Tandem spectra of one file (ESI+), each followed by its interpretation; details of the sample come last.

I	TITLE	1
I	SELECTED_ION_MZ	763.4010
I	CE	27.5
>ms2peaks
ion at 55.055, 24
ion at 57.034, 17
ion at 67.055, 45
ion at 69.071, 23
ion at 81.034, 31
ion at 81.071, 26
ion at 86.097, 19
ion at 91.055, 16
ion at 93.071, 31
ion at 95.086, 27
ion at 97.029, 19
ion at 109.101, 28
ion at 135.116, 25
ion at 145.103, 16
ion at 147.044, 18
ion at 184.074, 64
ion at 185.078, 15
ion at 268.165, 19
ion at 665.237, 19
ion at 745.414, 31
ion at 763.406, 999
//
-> Fragments with one fitting formula: 135.116 C10H15+, 109.101 C8H13+, 95.086 C7H11+. No formula scored well. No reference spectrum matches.

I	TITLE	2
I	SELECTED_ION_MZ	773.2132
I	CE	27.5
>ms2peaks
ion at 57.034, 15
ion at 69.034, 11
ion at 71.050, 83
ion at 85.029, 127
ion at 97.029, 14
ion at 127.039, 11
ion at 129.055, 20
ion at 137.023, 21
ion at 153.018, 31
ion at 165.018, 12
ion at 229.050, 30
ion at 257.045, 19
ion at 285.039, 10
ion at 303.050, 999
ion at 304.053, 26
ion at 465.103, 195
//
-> C33H41O21+; most likely C33H40O21 as [M+H]+. No structure assigned. Likely class: Flavonoids. Confidence 0.99.
Ranked candidates for C33H40O21 [M+H]+: CC1OC(OC2C(Oc3c(-c4ccc(O)c(O)c4)oc4cc(OC5OC(CO)C(O)C(O)C5O)cc(O)c4c3=O)OC(CO)C(O)C2O)C(O)C(O)C1O: 8%; CC1OC(OCC2OC(Oc3c(-c4ccc(O)cc4)oc4cc(O)c(OC5OC(CO)C(O)C(O)C5O)c(O)c4c3=O)C(O)C(O)C2O)C(O)C(O)C1O: 4%; CC1OC(OCC2OC(Oc3cc(O)c4c(=O)c(OC5OC(CO)C(O)C(O)C5O)c(-c5ccc(O)c(O)c5)oc4c3)C(O)C(O)C2O)C(O)C(O)C1O: 3%; not listed: 85%

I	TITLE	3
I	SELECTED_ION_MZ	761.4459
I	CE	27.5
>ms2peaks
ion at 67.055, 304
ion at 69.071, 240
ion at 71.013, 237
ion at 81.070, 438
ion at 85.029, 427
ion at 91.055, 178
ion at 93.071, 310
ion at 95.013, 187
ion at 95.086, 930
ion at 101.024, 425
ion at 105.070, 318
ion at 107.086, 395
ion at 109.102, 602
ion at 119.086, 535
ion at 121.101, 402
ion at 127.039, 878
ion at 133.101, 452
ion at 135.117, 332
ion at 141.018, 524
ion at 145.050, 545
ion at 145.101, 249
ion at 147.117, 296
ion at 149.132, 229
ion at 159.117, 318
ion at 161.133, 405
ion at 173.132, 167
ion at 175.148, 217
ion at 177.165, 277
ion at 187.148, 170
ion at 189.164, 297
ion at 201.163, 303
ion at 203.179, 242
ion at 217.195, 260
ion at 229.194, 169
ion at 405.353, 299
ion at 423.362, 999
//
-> Best ion formula, uncertain: C42H65O12+. Confidence 0.52.

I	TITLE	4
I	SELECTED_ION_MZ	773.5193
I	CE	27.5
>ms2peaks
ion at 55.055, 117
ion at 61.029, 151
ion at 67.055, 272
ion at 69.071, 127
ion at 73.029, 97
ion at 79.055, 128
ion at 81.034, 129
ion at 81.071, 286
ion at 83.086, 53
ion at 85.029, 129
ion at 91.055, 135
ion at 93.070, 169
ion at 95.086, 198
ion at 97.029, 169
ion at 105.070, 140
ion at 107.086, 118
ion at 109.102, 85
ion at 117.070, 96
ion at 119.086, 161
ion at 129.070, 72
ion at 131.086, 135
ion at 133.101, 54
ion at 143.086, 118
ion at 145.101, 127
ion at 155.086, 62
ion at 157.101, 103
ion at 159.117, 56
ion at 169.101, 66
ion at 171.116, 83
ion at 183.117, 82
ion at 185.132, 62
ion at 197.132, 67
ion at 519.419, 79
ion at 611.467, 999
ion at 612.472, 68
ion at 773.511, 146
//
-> Mass differences fit C6H10O5 to 611.467. Fragments with one fitting formula: 119.086 C9H11+, 97.029 C5H5O2+, 93.070 C7H9+. No formula scored well. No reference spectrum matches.

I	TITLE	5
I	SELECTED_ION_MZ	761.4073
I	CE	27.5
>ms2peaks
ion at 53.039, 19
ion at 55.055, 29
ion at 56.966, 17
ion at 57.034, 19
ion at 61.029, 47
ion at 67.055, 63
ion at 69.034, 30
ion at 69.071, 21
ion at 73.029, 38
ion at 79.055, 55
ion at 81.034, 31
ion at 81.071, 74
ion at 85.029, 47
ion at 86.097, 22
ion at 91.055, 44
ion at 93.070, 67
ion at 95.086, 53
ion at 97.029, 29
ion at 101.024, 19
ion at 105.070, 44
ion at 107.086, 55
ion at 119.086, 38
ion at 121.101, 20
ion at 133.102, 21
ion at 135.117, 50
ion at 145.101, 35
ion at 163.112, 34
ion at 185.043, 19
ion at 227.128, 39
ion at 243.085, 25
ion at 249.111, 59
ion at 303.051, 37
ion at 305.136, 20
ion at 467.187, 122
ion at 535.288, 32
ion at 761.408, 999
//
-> Fragments with one fitting formula: 135.117 C10H15+, 107.086 C8H11+, 93.070 C7H9+. No formula scored well. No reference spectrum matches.

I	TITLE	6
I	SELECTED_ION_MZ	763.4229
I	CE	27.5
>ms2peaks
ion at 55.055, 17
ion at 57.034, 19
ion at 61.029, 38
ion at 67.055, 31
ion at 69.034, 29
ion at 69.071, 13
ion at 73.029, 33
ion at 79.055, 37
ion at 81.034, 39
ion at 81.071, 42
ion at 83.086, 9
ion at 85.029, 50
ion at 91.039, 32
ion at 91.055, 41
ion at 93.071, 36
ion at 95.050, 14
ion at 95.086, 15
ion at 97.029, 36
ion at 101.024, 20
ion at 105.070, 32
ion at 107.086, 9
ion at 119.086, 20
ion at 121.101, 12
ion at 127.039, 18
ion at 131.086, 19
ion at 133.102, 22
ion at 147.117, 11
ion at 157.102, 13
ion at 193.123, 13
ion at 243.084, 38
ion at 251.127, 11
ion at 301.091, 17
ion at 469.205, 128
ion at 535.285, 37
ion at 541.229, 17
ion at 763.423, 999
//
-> Fragments with one fitting formula: 105.070 C8H9+, 91.055 C7H7+, 91.039 C3H7O3+. No formula scored well. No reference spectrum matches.

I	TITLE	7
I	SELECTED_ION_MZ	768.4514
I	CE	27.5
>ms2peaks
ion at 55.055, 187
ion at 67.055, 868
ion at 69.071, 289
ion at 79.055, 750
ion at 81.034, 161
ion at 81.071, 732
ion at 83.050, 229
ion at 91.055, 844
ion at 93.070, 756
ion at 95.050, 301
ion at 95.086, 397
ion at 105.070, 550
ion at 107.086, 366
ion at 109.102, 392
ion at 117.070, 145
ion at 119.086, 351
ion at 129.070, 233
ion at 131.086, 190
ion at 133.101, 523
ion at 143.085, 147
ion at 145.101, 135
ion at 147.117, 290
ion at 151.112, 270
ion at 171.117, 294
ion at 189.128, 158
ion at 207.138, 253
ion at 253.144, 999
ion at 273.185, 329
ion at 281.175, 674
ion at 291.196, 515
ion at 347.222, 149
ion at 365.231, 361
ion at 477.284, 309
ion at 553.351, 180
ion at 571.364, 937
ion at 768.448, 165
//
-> Assigned ions: 571.364 C34H51O7+, 253.144 C14H21O4+. C40H66NO13+; most likely C40H62O13 as [M+NH4]+. No structure assigned. Confidence 0.76.

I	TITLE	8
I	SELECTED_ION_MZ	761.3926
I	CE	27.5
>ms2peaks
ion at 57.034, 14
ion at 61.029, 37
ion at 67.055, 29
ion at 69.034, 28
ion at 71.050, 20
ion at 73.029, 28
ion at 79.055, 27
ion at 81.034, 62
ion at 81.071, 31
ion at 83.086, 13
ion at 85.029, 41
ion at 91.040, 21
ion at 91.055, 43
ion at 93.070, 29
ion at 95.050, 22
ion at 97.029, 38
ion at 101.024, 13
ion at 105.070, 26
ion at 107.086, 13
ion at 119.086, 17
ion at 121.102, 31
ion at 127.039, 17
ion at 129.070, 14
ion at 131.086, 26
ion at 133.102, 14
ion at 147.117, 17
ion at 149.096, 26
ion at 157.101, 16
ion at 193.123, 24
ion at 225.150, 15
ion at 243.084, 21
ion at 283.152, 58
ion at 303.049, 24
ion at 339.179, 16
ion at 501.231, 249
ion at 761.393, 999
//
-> C35H62NaO16+; most likely C35H62O16 as [M+Na]+. No structure assigned. Confidence 0.75.

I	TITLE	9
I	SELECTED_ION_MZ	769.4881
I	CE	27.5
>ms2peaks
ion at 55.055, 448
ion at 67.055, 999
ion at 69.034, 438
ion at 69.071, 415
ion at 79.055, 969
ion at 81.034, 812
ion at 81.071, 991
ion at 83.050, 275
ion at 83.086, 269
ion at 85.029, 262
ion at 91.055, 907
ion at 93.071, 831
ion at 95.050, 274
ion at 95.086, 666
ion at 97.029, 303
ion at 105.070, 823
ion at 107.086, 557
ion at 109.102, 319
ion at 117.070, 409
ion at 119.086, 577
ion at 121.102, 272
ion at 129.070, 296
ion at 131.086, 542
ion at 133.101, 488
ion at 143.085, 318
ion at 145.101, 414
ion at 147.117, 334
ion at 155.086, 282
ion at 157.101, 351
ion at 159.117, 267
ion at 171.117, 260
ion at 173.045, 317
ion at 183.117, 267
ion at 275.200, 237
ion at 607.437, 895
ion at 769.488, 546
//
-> Mass differences fit C6H10O5 to 607.437. Fragments with one fitting formula: 119.086 C9H11+, 107.086 C8H11+, 105.070 C8H9+. No formula scored well. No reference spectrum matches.

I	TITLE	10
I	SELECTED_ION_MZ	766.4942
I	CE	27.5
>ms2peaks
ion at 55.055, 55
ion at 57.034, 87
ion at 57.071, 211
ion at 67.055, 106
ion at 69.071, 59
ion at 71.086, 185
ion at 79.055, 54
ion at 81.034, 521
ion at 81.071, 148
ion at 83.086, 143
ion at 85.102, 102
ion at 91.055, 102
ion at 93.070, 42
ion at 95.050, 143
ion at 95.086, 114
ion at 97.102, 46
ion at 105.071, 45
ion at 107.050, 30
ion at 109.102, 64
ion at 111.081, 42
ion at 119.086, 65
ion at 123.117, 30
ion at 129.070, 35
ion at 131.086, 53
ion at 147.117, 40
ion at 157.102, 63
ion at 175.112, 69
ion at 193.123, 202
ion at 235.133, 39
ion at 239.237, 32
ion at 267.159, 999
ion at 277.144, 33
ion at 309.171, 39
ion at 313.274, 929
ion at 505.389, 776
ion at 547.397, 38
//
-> Best ion formula, uncertain: C38H72NO14+. Confidence 0.68.

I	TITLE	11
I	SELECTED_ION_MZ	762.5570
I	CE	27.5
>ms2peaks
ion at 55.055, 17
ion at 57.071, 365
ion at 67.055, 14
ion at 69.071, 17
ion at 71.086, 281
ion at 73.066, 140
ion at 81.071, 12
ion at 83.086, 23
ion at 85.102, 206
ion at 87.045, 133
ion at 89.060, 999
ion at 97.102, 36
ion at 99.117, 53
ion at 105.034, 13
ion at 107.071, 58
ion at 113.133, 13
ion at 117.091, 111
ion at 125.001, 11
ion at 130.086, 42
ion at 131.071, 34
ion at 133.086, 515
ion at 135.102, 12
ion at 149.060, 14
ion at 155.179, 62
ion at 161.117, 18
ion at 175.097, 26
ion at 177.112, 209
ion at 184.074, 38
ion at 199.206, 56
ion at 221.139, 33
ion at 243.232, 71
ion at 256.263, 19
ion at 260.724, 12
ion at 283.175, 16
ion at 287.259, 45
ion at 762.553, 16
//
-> C37H80NO14+; most likely C37H76O14 as [M+NH4]+. No structure assigned. Confidence 0.88.
Ranked candidates for C37H76O14 [M+NH4]+: CCCCCCCCCCCOCCOCCOCCOCCOCCOCCOCCOCCOCCOCCOCCOCCOCCO: 46%; not listed: 54%

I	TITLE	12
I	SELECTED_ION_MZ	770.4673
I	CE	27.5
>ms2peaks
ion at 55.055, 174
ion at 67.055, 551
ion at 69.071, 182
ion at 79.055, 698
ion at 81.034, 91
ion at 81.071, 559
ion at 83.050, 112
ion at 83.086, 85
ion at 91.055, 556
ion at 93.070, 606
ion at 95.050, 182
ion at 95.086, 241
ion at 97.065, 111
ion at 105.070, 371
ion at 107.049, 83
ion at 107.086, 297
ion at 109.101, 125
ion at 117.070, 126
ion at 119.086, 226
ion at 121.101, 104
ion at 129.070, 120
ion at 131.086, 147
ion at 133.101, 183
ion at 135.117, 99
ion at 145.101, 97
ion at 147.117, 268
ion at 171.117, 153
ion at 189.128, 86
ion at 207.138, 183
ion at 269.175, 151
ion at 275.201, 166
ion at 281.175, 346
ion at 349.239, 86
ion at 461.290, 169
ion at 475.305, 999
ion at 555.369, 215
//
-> Fragments with one fitting formula: 147.117 C11H15+, 107.086 C8H11+, 105.070 C8H9+. No formula scored well. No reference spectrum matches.

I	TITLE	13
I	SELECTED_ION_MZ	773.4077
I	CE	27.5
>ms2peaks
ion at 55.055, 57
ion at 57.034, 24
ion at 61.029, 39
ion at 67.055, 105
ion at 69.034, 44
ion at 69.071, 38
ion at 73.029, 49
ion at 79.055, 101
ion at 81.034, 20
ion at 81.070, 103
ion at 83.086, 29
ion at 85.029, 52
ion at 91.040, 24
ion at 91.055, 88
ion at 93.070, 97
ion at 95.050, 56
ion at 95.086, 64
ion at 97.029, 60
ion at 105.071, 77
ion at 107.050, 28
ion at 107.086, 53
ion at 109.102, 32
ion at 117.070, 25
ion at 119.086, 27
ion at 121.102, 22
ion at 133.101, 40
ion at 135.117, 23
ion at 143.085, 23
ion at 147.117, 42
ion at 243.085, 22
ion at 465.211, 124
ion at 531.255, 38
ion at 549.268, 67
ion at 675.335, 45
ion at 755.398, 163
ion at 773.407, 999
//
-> Mass differences fit H2O to 755.398. Best ion formula, uncertain: C40H62NaO13+. Confidence 0.57.
Ranked candidates for C40H62O13 [M+Na]+: C=C1CC2CCC(O)C=CC(O)C3OC4CCC(CC(=O)CC5C(CC6OC(CCC1O2)CC(C)C6=C)OC(CC(O)CO)C5OC)OC4C(O)C3O: 18%; C=C1CC2CCC(=O)CC3OC4C(O)CC(CCC(O)CC(=O)CC5C(CC6OC(CCC1O2)CC(C)C6=C)OC(CC(O)CO)C5OC)OC4C3O: 6%; not listed: 76%

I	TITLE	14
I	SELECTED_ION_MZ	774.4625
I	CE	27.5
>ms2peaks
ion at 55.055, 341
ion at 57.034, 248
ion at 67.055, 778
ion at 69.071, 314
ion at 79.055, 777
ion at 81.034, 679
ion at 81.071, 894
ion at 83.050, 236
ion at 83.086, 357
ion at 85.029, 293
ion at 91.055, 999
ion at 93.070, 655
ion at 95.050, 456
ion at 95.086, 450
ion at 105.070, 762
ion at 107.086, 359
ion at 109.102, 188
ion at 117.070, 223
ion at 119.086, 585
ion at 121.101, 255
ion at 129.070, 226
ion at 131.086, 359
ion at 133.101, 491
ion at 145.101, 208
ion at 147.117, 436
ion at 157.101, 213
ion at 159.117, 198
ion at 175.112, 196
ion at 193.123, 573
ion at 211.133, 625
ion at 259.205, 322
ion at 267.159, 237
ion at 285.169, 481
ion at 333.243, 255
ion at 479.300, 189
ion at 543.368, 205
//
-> Peaks explained: 91.055 C7H7+, 81.071 C6H9+. C39H68NO14+; most likely C39H64O14 as [M+NH4]+. No structure assigned. Confidence 0.81.

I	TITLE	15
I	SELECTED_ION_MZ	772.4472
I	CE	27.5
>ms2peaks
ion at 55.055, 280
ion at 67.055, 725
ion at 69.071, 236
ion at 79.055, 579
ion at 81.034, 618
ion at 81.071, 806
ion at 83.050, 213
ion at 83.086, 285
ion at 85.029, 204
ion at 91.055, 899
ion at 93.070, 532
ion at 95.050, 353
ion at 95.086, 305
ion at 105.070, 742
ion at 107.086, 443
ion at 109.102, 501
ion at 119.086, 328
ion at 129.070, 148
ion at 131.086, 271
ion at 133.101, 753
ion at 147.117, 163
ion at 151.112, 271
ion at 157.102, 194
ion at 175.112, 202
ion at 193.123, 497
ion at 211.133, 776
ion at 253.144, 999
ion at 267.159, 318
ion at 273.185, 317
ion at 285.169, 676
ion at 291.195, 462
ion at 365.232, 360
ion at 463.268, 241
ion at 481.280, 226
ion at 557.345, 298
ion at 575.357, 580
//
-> C39H66NO14+; most likely C39H62O14 as [M+NH4]+. No structure assigned. Confidence 0.81.

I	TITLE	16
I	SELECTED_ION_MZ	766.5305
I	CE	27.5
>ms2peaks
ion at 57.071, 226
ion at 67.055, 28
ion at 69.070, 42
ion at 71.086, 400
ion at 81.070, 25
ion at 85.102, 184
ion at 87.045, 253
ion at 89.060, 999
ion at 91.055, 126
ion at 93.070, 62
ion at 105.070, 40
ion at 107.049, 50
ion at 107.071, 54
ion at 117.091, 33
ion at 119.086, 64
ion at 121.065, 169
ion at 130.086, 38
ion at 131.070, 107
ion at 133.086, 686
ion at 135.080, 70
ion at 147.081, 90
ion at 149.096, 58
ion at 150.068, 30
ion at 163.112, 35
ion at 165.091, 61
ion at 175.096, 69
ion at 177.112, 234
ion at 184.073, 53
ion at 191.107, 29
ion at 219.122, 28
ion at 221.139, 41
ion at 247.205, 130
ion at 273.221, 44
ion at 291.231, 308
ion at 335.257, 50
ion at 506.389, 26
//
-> [M+NH4]+ of C39H72O13; a weak lead is CCCCCCCCCc1ccc(OCCOCCOCCOCCOCCOCCOCCOCCOCCOCCOCCOCCO)cc1 or something close to it. Confidence 0.52.
Ranked candidates for C39H72O13 [M+NH4]+: CCCCCCCCCc1ccc(OCCOCCOCCOCCOCCOCCOCCOCCOCCOCCOCCOCCO)cc1: 33%; CCCCCCC(C)(C)c1ccc(OCCOCCOCCOCCOCCOCCOCCOCCOCCOCCOCCOCCO)cc1: 4%; not listed: 63%

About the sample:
Species named by the depositors: Indigofera bungeana
MS platform: Q Exactive
Data set: Reference metabolome of Indigofera bungeana, several tissues, redundant spectra removed
